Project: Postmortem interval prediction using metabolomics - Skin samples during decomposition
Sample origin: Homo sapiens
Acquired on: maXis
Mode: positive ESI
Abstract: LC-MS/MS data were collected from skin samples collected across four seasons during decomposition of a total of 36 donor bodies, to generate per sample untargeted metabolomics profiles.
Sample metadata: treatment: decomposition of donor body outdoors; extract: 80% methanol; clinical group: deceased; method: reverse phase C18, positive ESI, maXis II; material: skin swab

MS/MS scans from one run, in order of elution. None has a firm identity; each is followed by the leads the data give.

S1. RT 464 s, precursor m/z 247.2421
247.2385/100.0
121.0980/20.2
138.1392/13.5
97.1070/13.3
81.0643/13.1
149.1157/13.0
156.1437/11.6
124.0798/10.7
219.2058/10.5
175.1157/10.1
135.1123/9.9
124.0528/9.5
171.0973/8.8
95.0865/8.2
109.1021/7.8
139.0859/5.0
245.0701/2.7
Low-mass fragments fit 109.1021 C8H13+, 95.0865 C7H11+. No confident formula. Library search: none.

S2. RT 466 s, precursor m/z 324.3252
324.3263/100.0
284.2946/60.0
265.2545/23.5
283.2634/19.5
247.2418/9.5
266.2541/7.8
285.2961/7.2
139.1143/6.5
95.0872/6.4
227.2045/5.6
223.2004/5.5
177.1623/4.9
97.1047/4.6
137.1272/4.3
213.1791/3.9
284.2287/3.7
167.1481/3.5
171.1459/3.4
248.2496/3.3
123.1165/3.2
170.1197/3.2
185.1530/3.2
Best ion formula, uncertain: C21H42NO+. (p = 0.60).
Annotated peaks: 95.0872: C7H11+; 123.1165: C9H15+; 177.1623: C13H21+; 247.2418: C18H31+ loss of C3H11NO; 265.2545: C18H33O+ loss of C3H9N; 284.2946: C18H38NO+ loss of C3H4; 324.3263: C21H42NO+ precursor

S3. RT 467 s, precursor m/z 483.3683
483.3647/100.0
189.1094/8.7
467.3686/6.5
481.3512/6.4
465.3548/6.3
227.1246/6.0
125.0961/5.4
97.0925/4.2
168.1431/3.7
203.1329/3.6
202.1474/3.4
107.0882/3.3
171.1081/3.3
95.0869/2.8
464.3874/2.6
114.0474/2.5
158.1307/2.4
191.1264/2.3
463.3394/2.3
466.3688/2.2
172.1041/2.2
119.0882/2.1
Best ion formula, uncertain: C28H51O6+. Another ion of the same compound would help confirm this.

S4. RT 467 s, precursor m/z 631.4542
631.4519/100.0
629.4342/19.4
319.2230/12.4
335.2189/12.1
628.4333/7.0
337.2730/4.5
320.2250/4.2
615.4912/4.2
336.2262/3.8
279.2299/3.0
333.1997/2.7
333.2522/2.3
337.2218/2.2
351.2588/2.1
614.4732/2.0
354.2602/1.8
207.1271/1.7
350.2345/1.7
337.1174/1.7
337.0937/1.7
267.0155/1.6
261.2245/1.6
Best ion formula, uncertain: C36H64NaO7+. This spectrum alone may not be enough to confirm it.

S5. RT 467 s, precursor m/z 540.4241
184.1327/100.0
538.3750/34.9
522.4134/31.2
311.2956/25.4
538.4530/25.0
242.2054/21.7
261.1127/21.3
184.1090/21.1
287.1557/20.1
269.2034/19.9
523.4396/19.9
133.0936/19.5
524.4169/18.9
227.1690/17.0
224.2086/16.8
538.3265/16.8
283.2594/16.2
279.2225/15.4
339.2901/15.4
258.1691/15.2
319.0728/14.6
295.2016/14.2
Best ion formula, uncertain: C31H58NO6+.

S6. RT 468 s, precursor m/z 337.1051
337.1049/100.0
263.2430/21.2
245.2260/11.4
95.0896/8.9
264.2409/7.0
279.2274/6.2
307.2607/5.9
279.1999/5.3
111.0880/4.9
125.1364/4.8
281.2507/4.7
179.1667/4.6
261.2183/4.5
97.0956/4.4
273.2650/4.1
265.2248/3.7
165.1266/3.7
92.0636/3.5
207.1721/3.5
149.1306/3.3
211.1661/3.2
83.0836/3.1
Best ion formula, uncertain: C18H18NaO5+. Another ion of the same compound would help confirm this.

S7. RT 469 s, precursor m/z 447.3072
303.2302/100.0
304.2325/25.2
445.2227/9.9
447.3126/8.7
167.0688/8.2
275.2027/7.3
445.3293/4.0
Best ion formula, uncertain: C25H44NaO5+. (p = 0.64).
Annotated peaks: 275.2027: C18H27O2+; 447.3126: C25H44NaO5+ precursor

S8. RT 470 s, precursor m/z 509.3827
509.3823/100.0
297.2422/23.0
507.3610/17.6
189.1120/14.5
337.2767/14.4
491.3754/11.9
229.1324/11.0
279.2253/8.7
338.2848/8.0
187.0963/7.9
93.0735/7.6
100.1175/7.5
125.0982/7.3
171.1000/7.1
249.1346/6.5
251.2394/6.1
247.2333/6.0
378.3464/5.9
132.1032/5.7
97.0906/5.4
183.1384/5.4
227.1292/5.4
Best ion formula, uncertain: C30H53O6+. This scan alone may not settle the call. (p = 0.75).
Annotated peaks: 171.1000: C9H15O3+; 183.1384: C11H19O2+; 187.0963: C9H15O4+; 189.1120: C9H17O4+; 227.1292: C12H19O4+; 249.1346: C11H21O6+; 251.2394: C17H31O+; 297.2422: C18H33O3+; 337.2767: C21H37O3+; 491.3754: C30H51O5+ loss of H2O; 509.3823: C30H53O6+ precursor
